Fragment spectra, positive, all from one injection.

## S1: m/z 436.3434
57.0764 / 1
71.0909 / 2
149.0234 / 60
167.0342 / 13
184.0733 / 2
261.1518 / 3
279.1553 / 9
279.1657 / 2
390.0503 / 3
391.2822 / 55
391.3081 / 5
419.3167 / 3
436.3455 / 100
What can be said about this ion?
Best ion formula, uncertain: C26H46NO4+. This spectrum alone may not be enough to confirm it. Estimated probability 0.65. Elutes at 204 s.
Annotated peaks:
- 436.3455 C26H46NO4+ (precursor)
- 419.3167 C26H43O4+ (loss of NH3)
- 167.0342 C8H7O4+
- 149.0234 C8H5O3+

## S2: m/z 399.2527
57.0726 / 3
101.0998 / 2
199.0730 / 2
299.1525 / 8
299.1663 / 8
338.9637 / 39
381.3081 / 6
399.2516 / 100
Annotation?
Best ion formula, uncertain: C18H40O7P+. Elutes at 209 s.

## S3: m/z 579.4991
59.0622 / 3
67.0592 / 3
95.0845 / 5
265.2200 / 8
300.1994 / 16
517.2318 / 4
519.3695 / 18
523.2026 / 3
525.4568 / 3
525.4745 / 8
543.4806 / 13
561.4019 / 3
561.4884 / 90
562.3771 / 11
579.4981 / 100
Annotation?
Best ion formula, uncertain: C36H67O5+. Estimated probability 0.85. Elutes at 215 s.
Annotated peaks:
- 579.4981 C36H67O5+ (precursor)
- 561.4884 C36H65O4+ (loss of H2O)
- 543.4806 C36H63O3+ (loss of 2 H2O)

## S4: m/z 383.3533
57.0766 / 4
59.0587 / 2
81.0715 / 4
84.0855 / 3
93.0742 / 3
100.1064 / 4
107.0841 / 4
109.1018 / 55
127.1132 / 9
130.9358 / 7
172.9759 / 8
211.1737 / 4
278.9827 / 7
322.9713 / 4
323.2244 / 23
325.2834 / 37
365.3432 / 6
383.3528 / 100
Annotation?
Best ion formula, uncertain: C24H47O3+. Elutes at 217 s.

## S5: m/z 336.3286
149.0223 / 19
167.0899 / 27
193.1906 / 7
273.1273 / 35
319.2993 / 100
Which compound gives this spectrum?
Best ion formula, uncertain: C22H42NO+. A better scan would help confirm this. Estimated probability 0.85. Elutes at 230 s.
Annotated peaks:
- 319.2993 C22H39O+ (loss of NH3)

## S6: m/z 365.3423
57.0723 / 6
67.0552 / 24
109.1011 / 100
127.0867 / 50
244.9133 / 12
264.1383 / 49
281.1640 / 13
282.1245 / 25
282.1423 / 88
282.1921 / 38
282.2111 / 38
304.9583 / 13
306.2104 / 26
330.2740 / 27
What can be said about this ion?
Best ion formula, uncertain: C24H45O2+. Elutes at 217 s.

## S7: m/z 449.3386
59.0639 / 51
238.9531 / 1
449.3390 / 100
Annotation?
Best ion formula, uncertain: C29H46NaO2+. This ion alone may not settle the call. Elutes at 227 s.

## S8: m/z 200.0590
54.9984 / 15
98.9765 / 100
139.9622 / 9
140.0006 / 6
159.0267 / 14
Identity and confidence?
Probably not a sample metabolite as such: calcium adduct ion, CaC7H14NO3+. Estimated probability 0.58. Elutes at 211 s.

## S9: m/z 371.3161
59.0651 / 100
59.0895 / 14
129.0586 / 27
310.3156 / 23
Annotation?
Best ion formula, uncertain: C22H43O4+. This ion alone may not settle the call. Elutes at 212 s.

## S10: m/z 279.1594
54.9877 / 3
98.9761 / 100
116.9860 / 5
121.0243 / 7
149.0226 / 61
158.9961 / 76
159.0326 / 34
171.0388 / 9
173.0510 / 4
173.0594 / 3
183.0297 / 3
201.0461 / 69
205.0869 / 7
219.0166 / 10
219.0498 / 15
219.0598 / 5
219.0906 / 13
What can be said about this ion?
Best ion formula, uncertain: C16H23O4+. May be an in-source fragment. Much of the strong signal is not assigned to this ion. Elutes at 230 s.

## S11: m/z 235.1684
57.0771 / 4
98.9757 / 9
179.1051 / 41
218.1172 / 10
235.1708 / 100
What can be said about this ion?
Best ion formula, uncertain: C15H23O2+. A better scan would help confirm this. Elutes at 208 s.

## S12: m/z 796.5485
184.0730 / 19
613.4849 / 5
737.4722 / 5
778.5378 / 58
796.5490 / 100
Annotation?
Best ion formula, uncertain: C44H79NO9P+. Estimated probability 0.58. Elutes at 238 s.
Annotated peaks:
- 796.5490 C44H79NO9P+ (precursor)
- 778.5378 C44H77NO8P+ (loss of H2O)
- 184.0730 C5H15NO4P+

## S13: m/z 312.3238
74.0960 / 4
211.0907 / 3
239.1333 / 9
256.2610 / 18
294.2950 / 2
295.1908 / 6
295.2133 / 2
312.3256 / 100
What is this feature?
Mass differences fit C4H8 to 256.2610. Fragments with one fitting formula: 74.0960 C4H12N+. Elutes at 221 s.

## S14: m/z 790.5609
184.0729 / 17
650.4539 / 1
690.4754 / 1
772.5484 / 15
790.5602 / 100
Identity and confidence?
Best ion formula, uncertain: C42H81NO10P+. Estimated probability 0.90. Elutes at 210 s.
Annotated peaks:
- 790.5602 C42H81NO10P+ (precursor)
- 772.5484 C42H79NO9P+ (loss of H2O)
- 690.4754 C36H69NO9P+
- 184.0729 C5H15NO4P+

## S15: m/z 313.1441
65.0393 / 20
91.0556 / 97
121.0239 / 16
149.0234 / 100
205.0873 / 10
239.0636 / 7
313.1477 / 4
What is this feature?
Likely Benzyl butyl phthalate, CCCCOC(=O)c1ccccc1C(=O)OCc1ccccc1 or a close isomer (C19H20O4, [M+H]+). Estimated probability 0.80. Elutes at 231 s.
Structure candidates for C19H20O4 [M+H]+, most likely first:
- Benzyl butyl phthalate, CCCCOC(=O)c1ccccc1C(=O)OCc1ccccc1: 0.44
- something else: 0.56
Annotated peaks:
- 313.1477 C19H21O4+ (precursor)
- 205.0873 C12H13O3+
- 149.0234 C8H5O3+
- 91.0556 C7H7+
- 65.0393 C5H5+

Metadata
Run type: pooled QC
Method: positive ion mode
Study: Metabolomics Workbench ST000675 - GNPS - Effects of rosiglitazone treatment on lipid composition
